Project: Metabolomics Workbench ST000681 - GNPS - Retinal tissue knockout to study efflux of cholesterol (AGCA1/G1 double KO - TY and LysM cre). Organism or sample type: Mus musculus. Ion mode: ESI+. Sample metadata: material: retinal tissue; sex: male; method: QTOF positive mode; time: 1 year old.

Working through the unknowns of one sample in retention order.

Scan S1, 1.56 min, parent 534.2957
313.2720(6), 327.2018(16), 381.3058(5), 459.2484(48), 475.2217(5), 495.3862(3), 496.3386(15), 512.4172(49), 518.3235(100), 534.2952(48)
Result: Ion formula C24H50KNO7P+; adduct and structure open. This ion alone may not settle the call. Much of the strong signal is not assigned to this ion.

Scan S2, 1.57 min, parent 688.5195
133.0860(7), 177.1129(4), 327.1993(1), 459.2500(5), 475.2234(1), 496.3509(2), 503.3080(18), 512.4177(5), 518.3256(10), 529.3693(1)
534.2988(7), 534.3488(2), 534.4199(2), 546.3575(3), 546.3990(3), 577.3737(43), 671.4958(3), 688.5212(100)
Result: Ion formula probably C34H74NO12+. This scan alone may not settle the call.

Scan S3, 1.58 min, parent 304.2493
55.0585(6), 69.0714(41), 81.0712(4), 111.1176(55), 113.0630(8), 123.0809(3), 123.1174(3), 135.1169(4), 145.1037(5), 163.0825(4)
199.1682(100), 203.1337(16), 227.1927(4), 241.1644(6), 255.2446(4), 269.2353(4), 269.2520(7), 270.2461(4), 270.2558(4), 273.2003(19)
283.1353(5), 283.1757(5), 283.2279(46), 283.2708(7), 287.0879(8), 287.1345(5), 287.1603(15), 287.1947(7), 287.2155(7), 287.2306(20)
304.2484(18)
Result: Ion formula C16H34NO4+; adduct and structure open. This scan alone may not settle the call.

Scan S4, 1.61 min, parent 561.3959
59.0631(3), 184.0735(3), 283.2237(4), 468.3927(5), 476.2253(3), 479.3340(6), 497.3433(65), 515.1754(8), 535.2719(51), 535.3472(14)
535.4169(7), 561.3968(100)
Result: Ion formula probably C28H58NaO9+. This scan alone may not settle the call.

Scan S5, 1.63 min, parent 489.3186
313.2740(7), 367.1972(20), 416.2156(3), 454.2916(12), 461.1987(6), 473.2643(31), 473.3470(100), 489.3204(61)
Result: Ion formula probably C29H45O6+. May be an in-source fragment. Much of the strong signal is not assigned to this ion.

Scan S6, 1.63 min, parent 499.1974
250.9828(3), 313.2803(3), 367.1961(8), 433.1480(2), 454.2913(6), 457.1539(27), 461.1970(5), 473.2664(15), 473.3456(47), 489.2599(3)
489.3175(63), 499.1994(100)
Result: Ion formula probably C22H38NaO7P2+. This ion alone may not settle the call.

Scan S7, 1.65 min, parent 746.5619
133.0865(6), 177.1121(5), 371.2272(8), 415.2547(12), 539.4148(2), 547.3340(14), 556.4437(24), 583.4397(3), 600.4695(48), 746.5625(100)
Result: Likely formula C37H76O13 ([M+NH4]+, ion C37H80NO13+).

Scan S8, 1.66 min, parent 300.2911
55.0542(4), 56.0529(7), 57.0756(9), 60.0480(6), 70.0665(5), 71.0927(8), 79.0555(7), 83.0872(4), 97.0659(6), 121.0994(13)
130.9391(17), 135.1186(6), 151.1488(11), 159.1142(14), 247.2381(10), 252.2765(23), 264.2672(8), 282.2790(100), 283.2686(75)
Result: Ion formula C18H38NO2+; adduct and structure open.

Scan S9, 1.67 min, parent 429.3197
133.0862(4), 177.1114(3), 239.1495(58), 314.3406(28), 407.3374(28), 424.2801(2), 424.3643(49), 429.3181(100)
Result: Ion formula probably C22H46NaO6+. This ion alone may not settle the call.

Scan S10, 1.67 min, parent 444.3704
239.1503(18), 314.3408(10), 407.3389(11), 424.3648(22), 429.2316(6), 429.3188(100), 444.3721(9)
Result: Ion formula probably C25H50NO5+. This scan alone may not settle the call. Much of the strong signal is not assigned to this ion.

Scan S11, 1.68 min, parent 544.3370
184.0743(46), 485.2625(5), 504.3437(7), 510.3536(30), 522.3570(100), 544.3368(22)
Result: Ion formula C26H52NNaO7P+; adduct and structure open. Much of the strong signal is not assigned to this ion.

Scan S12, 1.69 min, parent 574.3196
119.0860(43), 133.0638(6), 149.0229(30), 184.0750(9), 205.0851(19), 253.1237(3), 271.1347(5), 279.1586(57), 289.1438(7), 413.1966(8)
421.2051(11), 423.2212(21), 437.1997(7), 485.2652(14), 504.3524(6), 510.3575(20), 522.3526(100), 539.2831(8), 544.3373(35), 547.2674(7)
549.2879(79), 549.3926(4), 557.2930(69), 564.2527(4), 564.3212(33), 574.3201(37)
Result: Losses from the precursor: NH3 to 557.2930. Fragments with one fitting formula: 119.0860 C9H11+.

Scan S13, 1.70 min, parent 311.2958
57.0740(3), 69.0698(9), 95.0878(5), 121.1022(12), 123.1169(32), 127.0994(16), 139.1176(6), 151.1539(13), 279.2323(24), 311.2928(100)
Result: Ion formula probably C20H39O2+. This scan alone may not settle the call.

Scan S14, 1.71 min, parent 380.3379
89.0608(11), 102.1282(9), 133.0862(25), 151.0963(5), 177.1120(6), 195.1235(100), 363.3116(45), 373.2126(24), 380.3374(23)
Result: Likely 3,6,9,12-Tetraoxatetracosan-1-ol, CCCCCCCCCCCCOCCOCCOCCOCCO or a close isomer (C20H42O5, [M+NH4]+). Class: Organooxygen compounds.
Structure candidates for C20H42O5 [M+NH4]+, most likely first: 3,6,9,12-Tetraoxatetracosan-1-ol, CCCCCCCCCCCCOCCOCCOCCOCCO, p=0.78; 2-[2-[2-[2-(3-methylundecoxy)ethoxy]ethoxy]ethoxy]ethanol, CCCCCCCCC(C)CCOCCOCCOCCOCCO, p=0.04; other, p=0.18
Peaks: 151.0963 C6H15O4+; 195.1235 C8H19O5+; 363.3116 C20H43O5+ (loss of NH3); 380.3374 C20H46NO5+ (precursor)

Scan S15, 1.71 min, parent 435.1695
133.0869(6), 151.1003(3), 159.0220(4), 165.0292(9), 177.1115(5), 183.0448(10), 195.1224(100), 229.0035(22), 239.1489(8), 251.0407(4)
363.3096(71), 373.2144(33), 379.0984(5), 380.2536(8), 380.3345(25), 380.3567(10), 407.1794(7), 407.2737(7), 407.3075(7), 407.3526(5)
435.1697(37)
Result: Ion formula probably C19H33O7P2+. This scan alone may not settle the call.
